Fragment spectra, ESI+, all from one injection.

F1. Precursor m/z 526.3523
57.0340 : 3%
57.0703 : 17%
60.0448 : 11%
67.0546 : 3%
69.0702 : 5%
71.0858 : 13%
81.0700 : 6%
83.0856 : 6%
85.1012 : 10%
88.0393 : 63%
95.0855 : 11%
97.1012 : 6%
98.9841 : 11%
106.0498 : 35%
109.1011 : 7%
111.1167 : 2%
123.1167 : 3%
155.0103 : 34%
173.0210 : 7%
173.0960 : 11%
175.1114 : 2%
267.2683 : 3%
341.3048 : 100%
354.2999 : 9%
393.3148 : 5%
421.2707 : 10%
By mass alone: 109.1011 C8H13+, 106.0498 C3H8NO3+, 97.1012 C7H13+, 95.0855 C7H11+, 88.0393 C3H6NO2+, 85.1012 C6H13+, 83.0856 C6H11+, 81.0700 C6H9+, 71.0858 C5H11+, 69.0702 C5H9+, 60.0448 C2H6NO+, 57.0703 C4H9+. Elutes at 405 s.

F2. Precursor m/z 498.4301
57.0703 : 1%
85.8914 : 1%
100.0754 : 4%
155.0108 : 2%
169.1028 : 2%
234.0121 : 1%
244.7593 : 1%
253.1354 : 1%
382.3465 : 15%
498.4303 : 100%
Ranked ion formulas (unconfirmed): C33H56NO2+ 0.87. The first would be C33H55NO2 as [M+H]+. If C33H56NO2+: fragment formulas: 382.3465 C27H44N+, 100.0754 C5H10NO+, 57.0703 C4H9+. Elutes at 429 s.

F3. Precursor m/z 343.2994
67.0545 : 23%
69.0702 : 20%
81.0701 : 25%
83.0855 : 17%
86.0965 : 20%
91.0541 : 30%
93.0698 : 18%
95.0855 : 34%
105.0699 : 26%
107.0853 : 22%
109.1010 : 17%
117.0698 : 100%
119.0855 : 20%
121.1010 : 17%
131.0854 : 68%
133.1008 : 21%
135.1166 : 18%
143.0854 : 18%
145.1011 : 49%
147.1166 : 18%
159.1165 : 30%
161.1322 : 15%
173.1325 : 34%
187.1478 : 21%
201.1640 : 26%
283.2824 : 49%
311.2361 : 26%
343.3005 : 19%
By mass alone: 173.1325 C13H17+, 161.1322 C12H17+, 159.1165 C12H15+, 147.1166 C11H15+, 145.1011 C11H13+, 143.0854 C11H11+, 135.1166 C10H15+, 133.1008 C10H13+, 131.0854 C10H11+, 119.0855 C9H11+, 117.0698 C9H9+, 109.1010 C8H13+, 107.0853 C8H11+, 105.0699 C8H9+, 95.0855 C7H11+, 93.0698 C7H9+, 91.0541 C7H7+, 86.0965 C5H12N+, 83.0855 C6H11+, 81.0701 C6H9+, 69.0702 C5H9+, 67.0545 C5H7+. Possible markers: 91.0541 (benzyl or tropylium), 86.0965 (leucine or isoleucine immonium). Elutes at 452 s.

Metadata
Source given for the study: environmental samples
MS platform: Q Exactive
Study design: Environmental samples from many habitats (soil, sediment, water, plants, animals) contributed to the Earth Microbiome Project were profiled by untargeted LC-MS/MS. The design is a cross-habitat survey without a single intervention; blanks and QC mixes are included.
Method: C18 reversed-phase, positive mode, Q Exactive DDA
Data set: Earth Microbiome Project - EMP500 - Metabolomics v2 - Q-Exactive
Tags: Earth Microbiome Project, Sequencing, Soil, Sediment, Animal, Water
